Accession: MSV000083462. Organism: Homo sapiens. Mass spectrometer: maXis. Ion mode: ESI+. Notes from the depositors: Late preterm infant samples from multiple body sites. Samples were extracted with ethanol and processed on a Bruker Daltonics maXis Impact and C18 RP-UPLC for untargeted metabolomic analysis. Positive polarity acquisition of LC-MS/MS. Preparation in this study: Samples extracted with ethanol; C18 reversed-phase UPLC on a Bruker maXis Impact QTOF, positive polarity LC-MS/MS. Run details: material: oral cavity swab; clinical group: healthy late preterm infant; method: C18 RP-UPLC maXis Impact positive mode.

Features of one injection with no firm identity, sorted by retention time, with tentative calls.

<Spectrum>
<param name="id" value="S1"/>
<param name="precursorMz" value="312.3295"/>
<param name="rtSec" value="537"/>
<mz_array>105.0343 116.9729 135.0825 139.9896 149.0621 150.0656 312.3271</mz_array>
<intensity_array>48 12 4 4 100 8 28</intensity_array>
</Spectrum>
The ion is C20H42NO+. A better scan would help confirm this. Some main peaks are unassigned, so the spectrum may be mixed.

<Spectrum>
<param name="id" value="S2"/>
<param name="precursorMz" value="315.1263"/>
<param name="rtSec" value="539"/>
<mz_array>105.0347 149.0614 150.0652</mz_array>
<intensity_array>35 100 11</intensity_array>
<ion>"C7H5O+" "C9H9O2+ loss of C9H10O3" ""</ion>
</Spectrum>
Likely Diethylene glycol dibenzoate, O=C(OCCOCCOC(=O)c1ccccc1)c1ccccc1 or a close isomer (C18H18O5, [M+H]+).
Structure candidates for C18H18O5 [M+H]+, most likely first: 45% Diethylene glycol dibenzoate, O=C(OCCOCCOC(=O)c1ccccc1)c1ccccc1; 55% other

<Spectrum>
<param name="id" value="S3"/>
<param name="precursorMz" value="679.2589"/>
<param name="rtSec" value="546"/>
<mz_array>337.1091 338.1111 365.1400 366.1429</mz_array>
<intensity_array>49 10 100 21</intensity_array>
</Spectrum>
Formula candidates: C33H43O15+ (score 0.50, explains 92%); C31H44NaO15+ (score 0.16, explains 92%).

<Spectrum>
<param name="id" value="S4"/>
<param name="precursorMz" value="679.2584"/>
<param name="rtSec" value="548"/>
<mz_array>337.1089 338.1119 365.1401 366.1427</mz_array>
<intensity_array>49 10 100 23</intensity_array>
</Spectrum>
Formula candidates: C33H43O15+ (score 0.36, explains 96%).

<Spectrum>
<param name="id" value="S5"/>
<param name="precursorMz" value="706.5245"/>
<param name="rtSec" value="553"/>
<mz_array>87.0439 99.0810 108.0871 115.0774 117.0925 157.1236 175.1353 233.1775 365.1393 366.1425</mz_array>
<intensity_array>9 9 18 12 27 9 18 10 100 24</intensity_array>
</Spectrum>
Small ions: 115.0774 C6H11O2+, 87.0439 C4H7O2+.

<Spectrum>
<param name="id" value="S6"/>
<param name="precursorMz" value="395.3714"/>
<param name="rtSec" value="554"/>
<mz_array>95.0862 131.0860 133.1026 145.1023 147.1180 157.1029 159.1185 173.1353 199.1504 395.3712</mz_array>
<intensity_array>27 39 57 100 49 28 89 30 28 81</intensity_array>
<ion>"C7H11+" "C10H11+" "C10H13+" "C11H13+" "C11H15+" "C12H13+" "C12H15+" "" "C15H19+ loss of C14H28" "C29H47+ precursor"</ion>
</Spectrum>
Best ion formula, uncertain: C29H47+. A better scan would help confirm this.
Structure candidates, most likely first: 13% Ikshusterol, CCC(CCC(C)C1CCC2C3C(O)C=C4CC(O)CCC4(C)C3CCC12C)C(C)C as [M+H-2H2O]+; 3% Stigmast-4-ene-3,6-diol, CCC(CCC(C)C1CCC2C3CC(O)C4=CC(O)CCC4(C)C3CCC12C)C(C)C as [M+H-2H2O]+; 3% CCC(CCC(C)C1CCC2C3C=CC4=CC=CCC4(C)C3CCC12C)C(C)C as [M+H]+; 81% other

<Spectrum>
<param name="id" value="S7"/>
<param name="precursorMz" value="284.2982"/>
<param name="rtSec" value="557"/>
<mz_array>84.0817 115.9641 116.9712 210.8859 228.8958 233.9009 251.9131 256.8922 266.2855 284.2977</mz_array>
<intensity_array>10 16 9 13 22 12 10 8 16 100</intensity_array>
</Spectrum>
Ion C18H38NO+, likely [M+H]+ of C18H37NO; structure open.

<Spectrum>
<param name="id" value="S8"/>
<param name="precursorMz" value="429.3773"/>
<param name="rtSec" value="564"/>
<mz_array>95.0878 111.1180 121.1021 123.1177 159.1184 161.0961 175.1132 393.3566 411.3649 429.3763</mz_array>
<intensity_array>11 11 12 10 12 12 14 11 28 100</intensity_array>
<ion>"" "C8H15+" "C9H13+" "C9H15+" "C12H15+" "C11H13O+" "C12H15O+" "C29H45+ loss of 2 H2O" "C29H47O+ loss of H2O" "C29H49O2+ precursor"</ion>
</Spectrum>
The ion is C29H49O2+. A better scan would help confirm this.
Structure candidates for C29H48O2 [M+H]+, most likely first: 27% CCC(CCC(C)C1CCC2C3C(=O)C=C4CC(O)CCC4(C)C3CCC12C)C(C)C; 15% CCC(CCC(C)C1CCC2C3C(C=O)=C4CC(O)CCC4(C)C3CCC12C)C(C)C; 14% Stigmastane-3,6-dione, CCC(CCC(C)C1CCC2C3CC(=O)C4CC(=O)CCC4(C)C3CCC12C)C(C)C; 4% CCC(CCC(C)C1CCC2C3C(=O)C(=O)C4CCCCC4(C)C3CCC12C)C(C)C; 40% other

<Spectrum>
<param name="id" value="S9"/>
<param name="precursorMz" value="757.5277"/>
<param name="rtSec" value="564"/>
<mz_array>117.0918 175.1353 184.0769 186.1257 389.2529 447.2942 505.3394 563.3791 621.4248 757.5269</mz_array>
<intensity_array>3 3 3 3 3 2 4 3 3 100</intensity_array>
<ion>"C6H13O2+" "" "C12H10NO+" "C11H17NNa+" "" "" "" "" "" "C42H75N2NaO6P+ precursor"</ion>
</Spectrum>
Best ion formula, uncertain: C42H75N2NaO6P+. This ion alone may not settle the call.

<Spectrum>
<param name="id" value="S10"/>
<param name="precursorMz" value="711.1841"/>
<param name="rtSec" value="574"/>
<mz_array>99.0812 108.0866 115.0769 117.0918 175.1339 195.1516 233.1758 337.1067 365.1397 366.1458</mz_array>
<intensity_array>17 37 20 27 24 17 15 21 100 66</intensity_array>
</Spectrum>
No confident match or formula.

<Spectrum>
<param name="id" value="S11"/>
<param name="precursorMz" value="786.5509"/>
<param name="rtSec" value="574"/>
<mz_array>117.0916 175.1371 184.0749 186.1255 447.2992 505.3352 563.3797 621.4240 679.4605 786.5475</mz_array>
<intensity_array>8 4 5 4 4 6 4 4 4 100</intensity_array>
<ion>"C6H13O2+" "" "" "C11H17NNa+" "" "" "" "" "" "C44H78NNaO7P+ precursor"</ion>
</Spectrum>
A weak lead: PC O-36:6, C44H78NO7P, [M+Na]+. This ion alone may not settle the call.

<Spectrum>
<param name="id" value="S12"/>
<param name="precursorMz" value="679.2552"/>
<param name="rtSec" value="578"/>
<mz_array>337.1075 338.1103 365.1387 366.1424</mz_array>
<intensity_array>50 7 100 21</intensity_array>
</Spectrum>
Formula candidates: C28H43N2O17+ (score 0.09, explains 100%).

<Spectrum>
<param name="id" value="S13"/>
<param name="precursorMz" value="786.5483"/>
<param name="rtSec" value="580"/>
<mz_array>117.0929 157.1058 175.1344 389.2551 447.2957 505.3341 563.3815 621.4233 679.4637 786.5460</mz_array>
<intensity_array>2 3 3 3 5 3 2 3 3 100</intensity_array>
<ion>"C6H13O2+" "" "C9H19O3+" "" "" "" "" "" "" "C44H78NNaO7P+ precursor"</ion>
</Spectrum>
Best ion formula, uncertain: C44H78NNaO7P+. This ion alone may not settle the call.

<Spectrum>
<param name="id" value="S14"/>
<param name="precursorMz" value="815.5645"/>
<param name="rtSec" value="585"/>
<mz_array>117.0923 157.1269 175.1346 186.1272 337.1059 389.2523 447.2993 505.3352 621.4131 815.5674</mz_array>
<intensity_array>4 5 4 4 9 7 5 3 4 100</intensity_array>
<ion>"C6H13O2+" "" "C9H19O3+" "" "" "" "" "" "" ""</ion>
</Spectrum>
Best ion formula, uncertain: C46H81NaO8P+. This ion alone may not settle the call.

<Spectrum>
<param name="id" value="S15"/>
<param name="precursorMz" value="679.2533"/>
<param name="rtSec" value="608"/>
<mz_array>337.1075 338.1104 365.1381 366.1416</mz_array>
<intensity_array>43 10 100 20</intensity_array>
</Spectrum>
Formula candidates: C40H39O10+ (score 0.14, explains 100%).

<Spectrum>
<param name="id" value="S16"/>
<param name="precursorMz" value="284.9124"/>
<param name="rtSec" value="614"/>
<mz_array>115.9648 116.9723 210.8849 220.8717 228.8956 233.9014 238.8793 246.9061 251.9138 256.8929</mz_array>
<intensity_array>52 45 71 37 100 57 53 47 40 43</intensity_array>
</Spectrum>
Likely inorganic or metal-containing ion.

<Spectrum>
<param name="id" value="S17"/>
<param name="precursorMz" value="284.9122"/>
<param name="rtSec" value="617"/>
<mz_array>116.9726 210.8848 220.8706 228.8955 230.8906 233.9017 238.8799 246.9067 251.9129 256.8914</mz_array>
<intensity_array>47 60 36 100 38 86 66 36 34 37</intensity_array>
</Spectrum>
Likely inorganic or metal-containing ion.

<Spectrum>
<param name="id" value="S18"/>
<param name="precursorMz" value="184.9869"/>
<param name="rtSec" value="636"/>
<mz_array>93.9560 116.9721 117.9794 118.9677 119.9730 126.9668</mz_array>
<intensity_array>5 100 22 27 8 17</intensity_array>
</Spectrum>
Likely inorganic or metal-containing ion.

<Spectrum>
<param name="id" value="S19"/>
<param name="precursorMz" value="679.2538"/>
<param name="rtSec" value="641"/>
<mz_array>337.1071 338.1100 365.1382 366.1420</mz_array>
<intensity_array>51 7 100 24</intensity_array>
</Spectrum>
Formula candidates: C40H39O10+ (score 0.16, explains 100%).

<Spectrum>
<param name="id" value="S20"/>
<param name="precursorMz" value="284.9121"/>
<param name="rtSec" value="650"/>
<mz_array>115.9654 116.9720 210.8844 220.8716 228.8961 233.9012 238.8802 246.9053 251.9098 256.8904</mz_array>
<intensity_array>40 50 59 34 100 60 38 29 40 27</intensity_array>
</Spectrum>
Likely inorganic or metal-containing ion.

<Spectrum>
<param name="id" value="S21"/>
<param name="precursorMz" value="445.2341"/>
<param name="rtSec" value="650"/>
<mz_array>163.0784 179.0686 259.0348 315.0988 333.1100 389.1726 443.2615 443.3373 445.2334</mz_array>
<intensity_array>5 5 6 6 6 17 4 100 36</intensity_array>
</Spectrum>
Best ion formula, uncertain: C20H39NaO7P+. Some main peaks are unassigned, so the spectrum may be mixed.

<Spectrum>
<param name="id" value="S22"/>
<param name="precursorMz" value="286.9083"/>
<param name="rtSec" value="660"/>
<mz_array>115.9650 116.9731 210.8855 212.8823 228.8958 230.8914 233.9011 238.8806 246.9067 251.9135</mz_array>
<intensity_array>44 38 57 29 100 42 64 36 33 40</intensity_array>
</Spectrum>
Likely inorganic or metal-containing ion.

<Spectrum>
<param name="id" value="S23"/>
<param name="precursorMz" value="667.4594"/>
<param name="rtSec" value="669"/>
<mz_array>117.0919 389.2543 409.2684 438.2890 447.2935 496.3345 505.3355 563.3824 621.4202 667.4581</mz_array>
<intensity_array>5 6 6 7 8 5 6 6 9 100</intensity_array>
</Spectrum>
Mass differences fit C2H6O to 621.4202.

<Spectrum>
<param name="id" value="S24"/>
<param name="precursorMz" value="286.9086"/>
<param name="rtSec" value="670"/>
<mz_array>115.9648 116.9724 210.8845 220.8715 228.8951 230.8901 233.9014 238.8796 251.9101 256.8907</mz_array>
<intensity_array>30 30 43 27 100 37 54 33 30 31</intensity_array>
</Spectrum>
Likely inorganic or metal-containing ion.

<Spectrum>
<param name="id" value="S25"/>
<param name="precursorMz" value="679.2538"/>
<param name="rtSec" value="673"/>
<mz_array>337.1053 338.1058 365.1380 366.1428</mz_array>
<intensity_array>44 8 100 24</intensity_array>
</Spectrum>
Formula candidates: C40H39O10+ (score 0.13, explains 95%).

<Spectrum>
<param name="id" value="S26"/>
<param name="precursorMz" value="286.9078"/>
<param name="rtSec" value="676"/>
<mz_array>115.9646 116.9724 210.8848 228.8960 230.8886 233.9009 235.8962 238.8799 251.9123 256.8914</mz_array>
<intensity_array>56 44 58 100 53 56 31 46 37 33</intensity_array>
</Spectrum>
Likely inorganic or metal-containing ion.

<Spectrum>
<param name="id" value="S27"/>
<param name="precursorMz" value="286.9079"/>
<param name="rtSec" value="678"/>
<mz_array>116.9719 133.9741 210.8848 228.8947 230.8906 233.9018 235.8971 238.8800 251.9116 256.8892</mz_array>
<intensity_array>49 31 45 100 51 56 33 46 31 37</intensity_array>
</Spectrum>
Likely inorganic or metal-containing ion.

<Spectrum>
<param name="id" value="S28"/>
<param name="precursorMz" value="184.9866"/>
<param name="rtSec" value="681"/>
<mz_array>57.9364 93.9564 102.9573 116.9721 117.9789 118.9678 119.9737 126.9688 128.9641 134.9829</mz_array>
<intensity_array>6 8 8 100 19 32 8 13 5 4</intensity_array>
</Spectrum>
Likely inorganic or metal-containing ion.

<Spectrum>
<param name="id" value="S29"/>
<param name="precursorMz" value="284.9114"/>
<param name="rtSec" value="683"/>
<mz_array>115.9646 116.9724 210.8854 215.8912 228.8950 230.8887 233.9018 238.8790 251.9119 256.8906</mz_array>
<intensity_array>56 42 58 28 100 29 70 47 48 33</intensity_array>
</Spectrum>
Likely inorganic or metal-containing ion.

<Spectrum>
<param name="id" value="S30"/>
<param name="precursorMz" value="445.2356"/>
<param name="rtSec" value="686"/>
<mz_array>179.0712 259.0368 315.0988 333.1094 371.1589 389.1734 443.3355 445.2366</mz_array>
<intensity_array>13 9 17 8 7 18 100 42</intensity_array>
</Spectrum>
Best ion formula, uncertain: C20H39NaO7P+. A better scan would help confirm this.
